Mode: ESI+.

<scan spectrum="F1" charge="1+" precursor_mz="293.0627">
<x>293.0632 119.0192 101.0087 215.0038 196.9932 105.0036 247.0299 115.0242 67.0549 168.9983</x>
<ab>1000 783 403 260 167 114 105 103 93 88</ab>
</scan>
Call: Fragments with one fitting formula: 67.0549 C5H7+. Observed at 142 s.

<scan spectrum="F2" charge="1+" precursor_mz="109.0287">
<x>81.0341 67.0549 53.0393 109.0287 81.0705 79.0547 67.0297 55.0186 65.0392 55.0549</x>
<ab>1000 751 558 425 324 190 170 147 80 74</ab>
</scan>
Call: Best ion formula, uncertain: C6H5O2+. Observed at 137 s.
Peak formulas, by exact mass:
109.0287 = C6H5O2+ precursor
81.0341 = C5H5O+ (loss of CO)
65.0392 = C5H5+ (loss of CO2)
55.0186 = C3H3O+ (loss of C3H2O)
53.0393 = C4H5+ (loss of C2O2)

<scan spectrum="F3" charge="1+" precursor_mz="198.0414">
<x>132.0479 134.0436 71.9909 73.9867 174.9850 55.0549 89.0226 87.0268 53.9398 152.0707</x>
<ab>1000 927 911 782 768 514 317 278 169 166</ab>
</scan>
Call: Fragments with one fitting formula: 55.0549 C4H7+. Observed at 272 s.

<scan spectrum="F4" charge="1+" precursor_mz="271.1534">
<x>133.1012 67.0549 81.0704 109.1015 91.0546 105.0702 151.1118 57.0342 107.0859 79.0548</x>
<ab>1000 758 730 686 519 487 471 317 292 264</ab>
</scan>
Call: Best ion formula, uncertain: C14H23O5+. Observed at 890 s.
Peak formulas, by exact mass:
151.1118 = C10H15O+ (loss of C4H8O4)
133.1012 = C10H13+ (loss of C4H10O5)
109.1015 = C8H13+ (loss of C6H10O5)
107.0859 = C8H11+ (loss of C6H12O5)
105.0702 = C8H9+ (loss of C6H14O5)
91.0546 = C7H7+ (loss of C7H16O5)
81.0704 = C6H9+ (loss of C8H14O5)
79.0548 = C6H7+ (loss of C8H16O5)
67.0549 = C5H7+
57.0342 = C3H5O+

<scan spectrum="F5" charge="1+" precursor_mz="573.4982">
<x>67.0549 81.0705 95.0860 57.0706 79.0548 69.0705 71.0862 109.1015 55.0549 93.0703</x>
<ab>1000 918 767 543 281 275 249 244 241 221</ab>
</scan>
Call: Fragments with one fitting formula: 109.1015 C8H13+, 95.0860 C7H11+, 93.0703 C7H9+, 81.0705 C6H9+, 79.0548 C6H7+, 71.0862 C5H11+, 69.0705 C5H9+, 67.0549 C5H7+, 57.0706 C4H9+, 55.0549 C4H7+. Observed at 965 s.

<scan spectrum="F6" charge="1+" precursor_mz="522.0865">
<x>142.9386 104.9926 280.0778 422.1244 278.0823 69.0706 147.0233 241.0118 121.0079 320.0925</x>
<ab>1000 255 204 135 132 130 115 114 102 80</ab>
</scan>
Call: Fragments with one fitting formula: 69.0706 C5H9+. Observed at 571 s.

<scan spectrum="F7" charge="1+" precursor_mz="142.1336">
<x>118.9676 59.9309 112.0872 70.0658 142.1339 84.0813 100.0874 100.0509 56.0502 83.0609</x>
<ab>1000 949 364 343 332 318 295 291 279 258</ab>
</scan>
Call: The ion is C7H16N3+. Observed at 1147 s.
Peak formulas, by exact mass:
142.1339 = C7H16N3+ precursor
112.0872 = C5H10N3+ (loss of C2H6)
100.0874 = C4H10N3+ (loss of C3H6)
84.0813 = C5H10N+ (loss of C2H6N2)
83.0609 = C4H7N2+ (loss of C3H9N)
70.0658 = C4H8N+ (loss of C3H8N2)
56.0502 = C3H6N+ (loss of C4H10N2)

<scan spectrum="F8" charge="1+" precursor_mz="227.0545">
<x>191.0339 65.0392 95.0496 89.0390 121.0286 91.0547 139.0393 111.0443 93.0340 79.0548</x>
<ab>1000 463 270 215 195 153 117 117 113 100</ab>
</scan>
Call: [M+H]+ of C10H10O6; a weak lead is Chorismic acid, C=C(OC1C=C(C(=O)O)C=CC1O)C(=O)O or something close to it. Observed at 367 s.
Structure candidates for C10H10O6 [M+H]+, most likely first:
0.09 Chorismic acid, C=C(OC1C=C(C(=O)O)C=CC1O)C(=O)O
0.06 Isochorismate, C=C(OC1C=CC=C(C(=O)O)C1O)C(=O)O
0.85 none of these
Peak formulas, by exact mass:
191.0339 = C10H7O4+ (loss of 2 H2O)
139.0393 = C7H7O3+ (loss of C3H4O3)
121.0286 = C7H5O2+ (loss of C3H6O4)
111.0443 = C6H7O2+ (loss of C4H4O4)
95.0496 = C6H7O+ (loss of C4H4O5)
93.0340 = C6H5O+ (loss of C4H6O5)
91.0547 = C7H7+ (loss of C3H4O6)
89.0390 = C7H5+ (loss of C3H6O6)
79.0548 = C6H7+ (loss of C4H4O6)
65.0392 = C5H5+ (loss of C5H6O6)

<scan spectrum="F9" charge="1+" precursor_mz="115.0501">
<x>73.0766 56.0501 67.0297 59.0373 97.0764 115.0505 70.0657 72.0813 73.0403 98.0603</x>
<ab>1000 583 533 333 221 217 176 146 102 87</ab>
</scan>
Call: Best ion formula, uncertain: C4H7N2O2+. Observed at 931 s.
Peak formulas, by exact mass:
115.0505 = C4H7N2O2+ precursor
73.0403 = C2H5N2O+ (loss of C2H2O)
67.0297 = C3H3N2+ (loss of CH4O2)
56.0501 = C3H6N+ (loss of CHNO2)

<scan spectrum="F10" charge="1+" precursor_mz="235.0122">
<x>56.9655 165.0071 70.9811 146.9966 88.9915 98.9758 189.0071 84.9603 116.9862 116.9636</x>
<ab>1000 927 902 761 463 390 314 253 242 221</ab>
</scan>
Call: Reads as calcium adduct ion (CaC6H11O7+). Observed at 225 s.

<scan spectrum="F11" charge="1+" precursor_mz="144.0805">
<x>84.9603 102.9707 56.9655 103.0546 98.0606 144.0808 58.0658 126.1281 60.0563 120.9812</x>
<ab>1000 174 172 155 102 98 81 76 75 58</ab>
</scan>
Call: The ion is C10H10N+. A better scan would help confirm this. Some main peaks are unassigned, so the spectrum may be mixed. Observed at 314 s.

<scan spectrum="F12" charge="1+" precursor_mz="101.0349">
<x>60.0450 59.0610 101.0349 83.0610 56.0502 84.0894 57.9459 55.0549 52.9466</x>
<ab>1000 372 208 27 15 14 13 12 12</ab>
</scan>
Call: Best ion formula, uncertain: C3H5N2O2+. Some main peaks are unassigned, so the spectrum may be mixed. Observed at 796 s.

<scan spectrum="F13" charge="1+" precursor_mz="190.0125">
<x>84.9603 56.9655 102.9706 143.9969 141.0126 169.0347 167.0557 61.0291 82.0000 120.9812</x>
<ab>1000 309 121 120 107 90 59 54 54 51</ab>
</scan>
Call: Reads as calcium adduct ion (CaC3H8N3O4+). Observed at 188 s.

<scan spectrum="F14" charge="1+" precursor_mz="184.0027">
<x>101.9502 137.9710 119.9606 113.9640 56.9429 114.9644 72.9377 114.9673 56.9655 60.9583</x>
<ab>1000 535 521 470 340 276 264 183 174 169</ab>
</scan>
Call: Likely inorganic or metal-containing ion. A better scan would help confirm this. Observed at 348 s.

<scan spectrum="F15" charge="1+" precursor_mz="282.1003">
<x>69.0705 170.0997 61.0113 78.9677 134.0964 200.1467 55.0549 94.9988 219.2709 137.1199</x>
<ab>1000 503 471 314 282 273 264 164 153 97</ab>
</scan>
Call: Fragments with one fitting formula: 134.0964 C9H12N+, 69.0705 C5H9+, 55.0549 C4H7+. Ranked ion formulas (unconfirmed): C10H20NO6S+, score 0.32. Observed at 779 s.

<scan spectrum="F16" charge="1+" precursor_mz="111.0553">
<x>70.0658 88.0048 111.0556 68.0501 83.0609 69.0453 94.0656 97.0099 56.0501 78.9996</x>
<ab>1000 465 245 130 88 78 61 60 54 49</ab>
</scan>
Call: Best ion formula, uncertain: C5H7N2O+. This ion alone may not settle the call. Observed at 962 s.

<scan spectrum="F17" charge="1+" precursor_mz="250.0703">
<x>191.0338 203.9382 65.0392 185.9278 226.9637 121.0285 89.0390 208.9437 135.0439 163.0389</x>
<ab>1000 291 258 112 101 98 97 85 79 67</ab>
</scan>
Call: Best ion formula, uncertain: C12H12NO5+. Observed at 368 s.
Peak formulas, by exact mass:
191.0338 = C10H7O4+ (loss of C2H5NO)
163.0389 = C9H7O3+ (loss of C3H5NO2)
135.0439 = C8H7O2+ (loss of C4H5NO3)
121.0285 = C7H5O2+ (loss of C5H7NO3)
89.0390 = C7H5+ (loss of C5H7NO5)
65.0392 = C5H5+ (loss of C7H7NO5)

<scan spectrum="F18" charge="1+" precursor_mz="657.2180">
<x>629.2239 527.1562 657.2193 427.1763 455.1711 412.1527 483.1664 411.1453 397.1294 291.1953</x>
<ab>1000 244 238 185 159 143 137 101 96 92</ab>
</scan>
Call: No annotation. Observed at 939 s.

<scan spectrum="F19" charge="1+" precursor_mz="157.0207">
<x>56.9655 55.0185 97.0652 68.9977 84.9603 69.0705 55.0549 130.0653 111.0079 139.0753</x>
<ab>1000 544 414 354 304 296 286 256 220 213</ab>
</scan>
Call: Not annotated. Observed at 255 s.

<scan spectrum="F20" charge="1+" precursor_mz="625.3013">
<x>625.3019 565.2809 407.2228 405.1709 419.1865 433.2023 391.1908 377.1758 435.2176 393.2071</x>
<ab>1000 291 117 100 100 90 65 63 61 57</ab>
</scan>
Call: Ranked ion formulas (unconfirmed): C35H45O10+, score 0.68. Top candidate: [M+H]+ of C35H44O10. Assuming C35H45O10+: fragments: 565.2809 C33H41O8+, 435.2176 C27H31O5+, 433.2023 C27H29O5+, 419.1865 C26H27O5+, 407.2228 C26H31O4+, 405.1709 C25H25O5+, 393.2071 C25H29O4+, 391.1908 C25H27O4+, 377.1758 C24H25O4+. Observed at 1010 s.

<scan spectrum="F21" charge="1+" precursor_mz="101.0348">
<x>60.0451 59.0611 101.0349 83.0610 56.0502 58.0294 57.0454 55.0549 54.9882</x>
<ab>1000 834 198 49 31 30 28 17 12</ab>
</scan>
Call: Best ion formula, uncertain: C3H5N2O2+. Some main peaks are unassigned, so the spectrum may be mixed. Observed at 826 s.

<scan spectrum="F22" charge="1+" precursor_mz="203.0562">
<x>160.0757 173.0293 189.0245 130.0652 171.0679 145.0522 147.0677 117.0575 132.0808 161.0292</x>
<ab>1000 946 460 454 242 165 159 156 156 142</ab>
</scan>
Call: Losses from the precursor: C3H2O3 to 117.0575. Fragments with one fitting formula: 132.0808 C9H10N+, 130.0652 C9H8N+. Observed at 424 s.

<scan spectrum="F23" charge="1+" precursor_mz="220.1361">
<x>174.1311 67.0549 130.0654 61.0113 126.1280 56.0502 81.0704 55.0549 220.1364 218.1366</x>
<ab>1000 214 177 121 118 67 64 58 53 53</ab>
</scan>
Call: C10H22NO2S+; most likely C10H21NO2S as [M+H]+. No structure assigned. Likely class: Carboxylic acids and derivatives. Observed at 465 s.
Structure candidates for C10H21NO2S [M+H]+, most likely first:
0.14 pentahomomethionine, CSCCCCCCCC(N)C(=O)O
0.86 none of these
Peak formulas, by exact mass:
220.1364 = C10H22NO2S+ precursor
174.1311 = C9H20NS+ (loss of CH2O2)
126.1280 = C8H16N+ (loss of C2H6O2S)
81.0704 = C6H9+ (loss of C4H13NO2S)
67.0549 = C5H7+ (loss of C5H15NO2S)
61.0113 = C2H5S+ (loss of C8H17NO2)
56.0502 = C3H6N+ (loss of C7H16O2S)
55.0549 = C4H7+ (loss of C6H15NO2S)

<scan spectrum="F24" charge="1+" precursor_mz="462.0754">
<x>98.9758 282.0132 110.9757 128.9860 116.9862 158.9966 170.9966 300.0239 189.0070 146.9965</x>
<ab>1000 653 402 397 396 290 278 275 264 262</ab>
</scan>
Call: Losses from the precursor: C6H10O5 to 300.0239, C6H12O6 to 282.0132. Observed at 137 s.

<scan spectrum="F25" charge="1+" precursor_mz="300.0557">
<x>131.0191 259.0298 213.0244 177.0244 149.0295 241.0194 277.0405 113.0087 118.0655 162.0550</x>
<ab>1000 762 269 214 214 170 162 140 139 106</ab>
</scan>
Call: Fragments with one fitting formula: 118.0655 C8H8N+. Observed at 280 s.

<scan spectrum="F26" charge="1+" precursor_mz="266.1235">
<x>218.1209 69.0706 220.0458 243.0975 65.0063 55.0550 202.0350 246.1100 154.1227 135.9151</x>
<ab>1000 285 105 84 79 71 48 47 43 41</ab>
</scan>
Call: Losses from the precursor: CH4S to 218.1209. Fragments with one fitting formula: 69.0706 C5H9+, 55.0550 C4H7+. Observed at 562 s.

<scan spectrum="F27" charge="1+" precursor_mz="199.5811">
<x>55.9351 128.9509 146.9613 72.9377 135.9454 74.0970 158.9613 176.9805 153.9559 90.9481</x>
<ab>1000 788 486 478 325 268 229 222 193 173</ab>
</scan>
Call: Likely inorganic or metal-containing ion. Observed at 509 s.

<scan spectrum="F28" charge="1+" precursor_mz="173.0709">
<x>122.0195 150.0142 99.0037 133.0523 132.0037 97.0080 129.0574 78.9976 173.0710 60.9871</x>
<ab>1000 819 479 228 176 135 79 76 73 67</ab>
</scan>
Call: Best ion formula, uncertain: C10H9N2O+. This spectrum alone may not be enough to confirm it. Some main peaks are unassigned, so the spectrum may be mixed. Observed at 391 s.

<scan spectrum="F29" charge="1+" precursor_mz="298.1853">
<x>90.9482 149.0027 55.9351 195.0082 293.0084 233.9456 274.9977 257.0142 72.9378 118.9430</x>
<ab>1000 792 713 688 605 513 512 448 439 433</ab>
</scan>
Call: Not annotated. Observed at 279 s.

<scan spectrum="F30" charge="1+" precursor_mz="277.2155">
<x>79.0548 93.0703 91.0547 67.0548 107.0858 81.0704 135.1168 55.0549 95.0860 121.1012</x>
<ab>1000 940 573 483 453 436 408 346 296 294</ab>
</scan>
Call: A weak lead: FA 18:3;O, C18H30O3, [M+H-H2O]+. Observed at 843 s.
Peak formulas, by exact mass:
135.1168 = C10H15+ (loss of C8H14O2)
121.1012 = C9H13+ (loss of C9H16O2)
107.0858 = C8H11+ (loss of C10H18O2)
95.0860 = C7H11+ (loss of C11H18O2)
93.0703 = C7H9+ (loss of C11H20O2)
91.0547 = C7H7+ (loss of C11H22O2)
81.0704 = C6H9+ (loss of C12H20O2)
79.0548 = C6H7+ (loss of C12H22O2)
67.0548 = C5H7+
55.0549 = C4H7+

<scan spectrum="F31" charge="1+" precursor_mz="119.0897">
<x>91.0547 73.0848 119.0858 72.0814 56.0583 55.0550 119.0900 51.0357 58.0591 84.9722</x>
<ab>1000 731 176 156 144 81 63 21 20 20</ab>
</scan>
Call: Losses from the precursor: CH2O2 to 73.0848. Observed at 149 s.

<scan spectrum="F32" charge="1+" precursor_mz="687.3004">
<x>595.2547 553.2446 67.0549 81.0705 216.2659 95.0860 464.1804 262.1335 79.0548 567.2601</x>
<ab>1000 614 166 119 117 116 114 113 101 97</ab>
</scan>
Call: C37H43N4O9+; most likely C37H42N4O9 as [M+H]+. No structure assigned. Observed at 829 s.
Peak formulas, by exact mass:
95.0860 = C7H11+
81.0705 = C6H9+
79.0548 = C6H7+
67.0549 = C5H7+

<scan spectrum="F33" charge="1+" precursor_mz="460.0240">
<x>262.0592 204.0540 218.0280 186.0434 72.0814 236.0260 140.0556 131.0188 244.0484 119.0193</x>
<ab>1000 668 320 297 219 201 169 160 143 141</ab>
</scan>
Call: Fragments with one fitting formula: 72.0814 C4H10N+. Observed at 169 s.

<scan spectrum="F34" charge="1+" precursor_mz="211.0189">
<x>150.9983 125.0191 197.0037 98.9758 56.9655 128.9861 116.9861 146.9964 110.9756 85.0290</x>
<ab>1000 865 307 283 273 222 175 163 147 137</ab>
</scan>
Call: Losses from the precursor: C2H4O2 to 150.9983, C3H2O3 to 125.0191. Fragments with one fitting formula: 85.0290 C4H5O2+. Ranked ion formulas (unconfirmed): C6H12O4PS+, score 0.10. Observed at 169 s.

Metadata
Species: Arabidopsis thaliana
Mass spectrometer: Q Exactive
Study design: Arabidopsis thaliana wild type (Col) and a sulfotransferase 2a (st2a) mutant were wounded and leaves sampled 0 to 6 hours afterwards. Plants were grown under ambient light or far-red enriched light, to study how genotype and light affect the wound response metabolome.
Sample: time: 6 h after wounding; setting: far-red enriched light; treatment: wounding; genotype: wild type (Col); method: C18 reverse phase, positive ESI, Q Exactive; extract: methanol-water (1:1); material: leaves
Study: Athaliana WT mutant 0-6h positive mode
